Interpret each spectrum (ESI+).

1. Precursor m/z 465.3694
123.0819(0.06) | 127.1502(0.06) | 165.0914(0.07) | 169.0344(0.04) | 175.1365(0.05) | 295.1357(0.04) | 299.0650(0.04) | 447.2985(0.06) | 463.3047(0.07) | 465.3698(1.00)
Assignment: Ion formula probably C30H50NaO2+. This ion alone may not settle the call. Observed at 8.5 min.

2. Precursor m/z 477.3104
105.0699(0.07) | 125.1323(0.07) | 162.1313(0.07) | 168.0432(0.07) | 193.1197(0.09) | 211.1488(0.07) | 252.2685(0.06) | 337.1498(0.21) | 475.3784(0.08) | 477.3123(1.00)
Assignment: Ion formula probably C26H47NaO4P+. This scan alone may not settle the call. Observed at 8.5 min.

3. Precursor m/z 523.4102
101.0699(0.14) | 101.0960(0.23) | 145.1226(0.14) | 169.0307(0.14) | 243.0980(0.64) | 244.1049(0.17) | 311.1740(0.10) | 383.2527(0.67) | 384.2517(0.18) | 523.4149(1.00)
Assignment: Candidate ion formulas, none certain: C30H55N2O5+ (71% of fragment height). Low-mass fragments fit 101.0699 C4H9N2O+. Observed at 8.5 min.

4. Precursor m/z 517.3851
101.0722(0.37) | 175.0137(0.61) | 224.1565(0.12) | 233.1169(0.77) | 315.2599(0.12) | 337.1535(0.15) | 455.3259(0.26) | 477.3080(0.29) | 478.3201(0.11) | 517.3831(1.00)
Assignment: Ion formula C30H54NaO5+; adduct and structure open. This scan alone may not settle the call. Observed at 8.6 min.

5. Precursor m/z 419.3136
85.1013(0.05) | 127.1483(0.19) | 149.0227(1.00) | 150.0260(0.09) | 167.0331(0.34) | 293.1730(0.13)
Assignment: [M+H]+ of C26H42O4; a weak lead is Diisononyl phthalate, CC(C)CCCCCCOC(=O)c1ccccc1C(=O)OCCCCCCC(C)C or something close to it. Likely class: Benzene and substituted derivatives. Estimated probability 0.64. Observed at 8.6 min.
Annotated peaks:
  m/z 293.1730 C17H25O4+ (C9H18 lost)
  m/z 167.0331 C8H7O4+
  m/z 149.0227 C8H5O3+
  m/z 127.1483 C9H19+
  m/z 85.1013 C6H13+
Candidates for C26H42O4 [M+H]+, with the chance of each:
  Diisononyl phthalate, CC(C)CCCCCCOC(=O)c1ccccc1C(=O)OCCCCCCC(C)C 44%
  Bis(3,5,5-trimethylhexyl) phthalate, CC(CCOC(=O)c1ccccc1C(=O)OCCC(C)CC(C)(C)C)CC(C)(C)C 6%
  Di(2,6-dimethyl-4-heptyl) phthalate, CC(C)CC(CC(C)C)OC(=O)c1ccccc1C(=O)OC(CC(C)C)CC(C)C 3%
  bis(4,6-dimethylheptyl) benzene-1,2-dicarboxylate, CC(C)CC(C)CCCOC(=O)c1ccccc1C(=O)OCCCC(C)CC(C)C 3%
  not listed 44%

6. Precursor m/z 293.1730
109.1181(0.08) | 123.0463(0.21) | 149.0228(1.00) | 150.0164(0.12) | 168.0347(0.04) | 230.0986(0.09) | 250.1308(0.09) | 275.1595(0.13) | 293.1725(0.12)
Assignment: Ion formula probably C17H25O4+. This scan alone may not settle the call. Estimated probability 0.81. Observed at 8.7 min.
Annotated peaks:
  m/z 293.1725 precursor
  m/z 149.0228 C8H5O3+ (C9H20O lost)
Candidates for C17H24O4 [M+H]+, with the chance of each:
  monoisononyl phthalate, CC(C)CCCCCCOC(=O)c1ccccc1C(=O)O 4%
  2-[(3S)-2-methyloctan-3-yl]oxycarbonylbenzoic acid, CCCCCC(OC(=O)c1ccccc1C(=O)O)C(C)C 3%
  2-nonan-3-yloxycarbonylbenzoic acid, CCCCCCC(CC)OC(=O)c1ccccc1C(=O)O 3%
  2-{[(3-ethylheptan-2-yl)oxy]carbonyl}benzoic acid, CCCCC(CC)C(C)OC(=O)c1ccccc1C(=O)O 3%
  not listed 87%

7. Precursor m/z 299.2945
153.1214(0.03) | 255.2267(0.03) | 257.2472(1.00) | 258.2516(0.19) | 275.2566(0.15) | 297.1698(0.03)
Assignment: Ion C19H39O2+, likely [M+H]+ of C19H38O2; structure open. Likely class: Fatty Acyls. This scan alone may not settle the call. Estimated probability 0.89. Observed at 8.8 min.
Annotated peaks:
  m/z 257.2472 C16H33O2+ (C3H6 lost)
Candidates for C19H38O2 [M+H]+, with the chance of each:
  Isopropyl palmitate, CCCCCCCCCCCCCCCC(=O)OC(C)C 40%
  octyl undecanoate, CCCCCCCCCCC(=O)OCCCCCCCC 7%
  octyl 9-methyldecanoate, CCCCCCCCOC(=O)CCCCCCCC(C)C 4%
  octyl 8-methyldecanoate, CCCCCCCCOC(=O)CCCCCCC(C)CC 4%
  6-methylheptyl undecanoate, CCCCCCCCCCC(=O)OCCCCCC(C)C 3%
  not listed 42%

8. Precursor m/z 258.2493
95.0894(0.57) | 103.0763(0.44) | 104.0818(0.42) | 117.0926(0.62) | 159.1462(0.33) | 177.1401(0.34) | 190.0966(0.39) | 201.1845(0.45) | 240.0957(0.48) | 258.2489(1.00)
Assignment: Unassigned. Observed at 8.8 min.

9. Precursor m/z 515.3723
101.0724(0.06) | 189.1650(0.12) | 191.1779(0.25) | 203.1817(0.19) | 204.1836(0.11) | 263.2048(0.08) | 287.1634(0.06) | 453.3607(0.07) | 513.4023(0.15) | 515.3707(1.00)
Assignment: Ion formula C32H51O5+; adduct and structure open. Observed at 8.8 min.

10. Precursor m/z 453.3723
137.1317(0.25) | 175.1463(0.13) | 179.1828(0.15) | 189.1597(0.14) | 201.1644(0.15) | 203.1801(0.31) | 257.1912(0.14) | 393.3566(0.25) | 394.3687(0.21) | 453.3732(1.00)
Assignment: Ion formula C31H49O2+; adduct and structure open. Observed at 8.8 min.

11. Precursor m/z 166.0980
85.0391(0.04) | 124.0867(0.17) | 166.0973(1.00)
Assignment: Ion formula probably C8H12N3O+. This scan alone may not settle the call. Estimated probability 0.73. Observed at 8.9 min.
Annotated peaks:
  m/z 166.0973 precursor
  m/z 124.0867 C6H10N3+ (C2H2O lost)
  m/z 85.0391 C3H5N2O+ (C5H7N lost)

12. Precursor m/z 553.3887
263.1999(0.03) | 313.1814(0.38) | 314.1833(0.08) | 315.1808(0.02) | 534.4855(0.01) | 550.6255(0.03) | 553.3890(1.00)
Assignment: Ion formula probably C30H58NaO5S+. Estimated probability 0.71. Observed at 8.9 min.
Candidates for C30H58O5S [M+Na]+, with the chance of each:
  Didodecyl 3,3'-sulphinylbispropionate, CCCCCCCCCCCCOC(=O)CC[S+]([O-])CCC(=O)OCCCCCCCCCCCC 37%
  not listed 63%

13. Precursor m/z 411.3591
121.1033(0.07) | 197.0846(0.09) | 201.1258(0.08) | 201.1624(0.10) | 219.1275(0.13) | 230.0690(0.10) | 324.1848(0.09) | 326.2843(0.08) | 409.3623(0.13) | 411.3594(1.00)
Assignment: Ion formula probably C29H47O+. This scan alone may not settle the call. Observed at 9.0 min.

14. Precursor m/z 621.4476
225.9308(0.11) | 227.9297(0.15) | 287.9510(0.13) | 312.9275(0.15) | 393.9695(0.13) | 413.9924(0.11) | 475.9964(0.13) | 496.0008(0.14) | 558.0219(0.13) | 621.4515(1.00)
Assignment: Ion formula probably C38H62NaO5+. This ion alone may not settle the call. Much of the strong signal is not assigned to this ion. Observed at 9.0 min.

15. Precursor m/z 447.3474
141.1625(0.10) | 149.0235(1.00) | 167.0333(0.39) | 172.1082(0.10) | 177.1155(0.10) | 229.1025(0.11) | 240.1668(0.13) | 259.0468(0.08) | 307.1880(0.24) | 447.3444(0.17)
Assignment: Ion C28H47O4+, likely [M+H]+ of C28H46O4; structure open. Estimated probability 0.87. Observed at 9.0 min.
Annotated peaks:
  m/z 447.3444 precursor
  m/z 307.1880 C18H27O4+ (C10H20 lost)
  m/z 167.0333 C8H7O4+
  m/z 149.0235 C8H5O3+
  m/z 141.1625 C10H21+
Candidates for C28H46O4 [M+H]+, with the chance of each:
  bis(3-ethyl-2-methylheptan-2-yl) benzene-1,2-dicarboxylate, CCCCC(CC)C(C)(C)OC(=O)c1ccccc1C(=O)OC(C)(C)C(CC)CCCC 7%
  bis(2-propylheptyl) benzene-1,2-dicarboxylate, CCCCCC(CCC)COC(=O)c1ccccc1C(=O)OCC(CCC)CCCCC 6%
  CC(CCC(=O)OC(C)(C)C)C1CCC2C3C(O)CC4CC(=O)CCC4(C)C3CCC12C 5%
  not listed 82%

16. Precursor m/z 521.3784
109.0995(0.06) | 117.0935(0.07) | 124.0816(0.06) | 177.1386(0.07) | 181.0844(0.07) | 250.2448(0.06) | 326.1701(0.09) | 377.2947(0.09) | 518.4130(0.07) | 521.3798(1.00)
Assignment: Ion formula probably C29H54NaO6+. This scan alone may not settle the call. Observed at 9.0 min.

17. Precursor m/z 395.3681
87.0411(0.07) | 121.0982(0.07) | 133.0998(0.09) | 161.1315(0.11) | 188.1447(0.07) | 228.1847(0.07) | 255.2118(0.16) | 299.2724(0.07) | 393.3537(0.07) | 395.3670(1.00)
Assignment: Ion formula probably C29H47+. This scan alone may not settle the call. Observed at 9.0 min.

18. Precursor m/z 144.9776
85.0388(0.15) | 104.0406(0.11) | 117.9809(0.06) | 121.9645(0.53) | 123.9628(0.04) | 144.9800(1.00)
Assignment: Likely inorganic or metal-containing ion. Estimated probability 0.80. Observed at 9.8 min.

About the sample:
Source: Homo sapiens
MS platform: maXis
Preparation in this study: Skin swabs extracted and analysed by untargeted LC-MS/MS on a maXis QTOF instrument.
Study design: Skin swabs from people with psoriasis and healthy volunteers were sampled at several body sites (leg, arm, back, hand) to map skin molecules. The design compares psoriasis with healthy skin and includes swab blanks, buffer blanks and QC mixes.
Material: skin swab
Clinical group: healthy
Data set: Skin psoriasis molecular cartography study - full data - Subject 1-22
